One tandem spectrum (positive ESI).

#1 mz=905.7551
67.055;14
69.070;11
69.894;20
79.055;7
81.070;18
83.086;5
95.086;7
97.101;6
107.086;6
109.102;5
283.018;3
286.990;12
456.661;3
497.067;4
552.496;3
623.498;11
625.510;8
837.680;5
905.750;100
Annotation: Low-mass fragments fit 109.102 C8H13+, 107.086 C8H11+, 97.101 C7H13+, 95.086 C7H11+, 83.086 C6H11+, 81.070 C6H9+, 79.055 C6H7+, 69.070 C5H9+, 67.055 C5H7+. tR 5.5 min.

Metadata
Instrument: Q Exactive Plus
Preparation in this study: Standard at 10 uM in 100% LC-MS-grade methanol, run on a C8 column, Q Exactive Plus.
This injection: material: octadecenamide; run type: standard; method: C8 column, Q Exactive Plus; dose: 10 uM; extract: 100% LC-MS-grade methanol
Dataset: Wildling Project Octadecenamide Standard
Keywords: Microbiome, Diet
